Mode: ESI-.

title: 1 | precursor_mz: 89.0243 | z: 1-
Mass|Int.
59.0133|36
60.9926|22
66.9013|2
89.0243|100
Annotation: Tentative composition C3H5O3-. Estimated probability 0.52. RT = 32.3 min.
Annotated peaks: m/z 89.0243 precursor; m/z 60.9926 CHO3-; m/z 59.0133 C2H3O2-

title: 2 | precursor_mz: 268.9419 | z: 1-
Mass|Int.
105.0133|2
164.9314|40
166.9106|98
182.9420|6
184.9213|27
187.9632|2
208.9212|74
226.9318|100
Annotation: Likely inorganic or metal-containing ion. Estimated probability 0.80. RT = 32.3 min

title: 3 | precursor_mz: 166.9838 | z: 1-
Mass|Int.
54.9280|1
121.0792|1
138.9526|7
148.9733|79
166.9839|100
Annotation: Likely inorganic or metal-containing ion. Estimated probability 0.65. RT = 32.2 min

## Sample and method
Sample origin: Mus musculus
Mass spectrometer: Thermo Exactive Plus Orbitrap
Time: 9 h
Treatment: cystine starvation
Material: bone marrow-derived macrophages
Method: HILIC, negative mode
Genotype: wild type
Sample: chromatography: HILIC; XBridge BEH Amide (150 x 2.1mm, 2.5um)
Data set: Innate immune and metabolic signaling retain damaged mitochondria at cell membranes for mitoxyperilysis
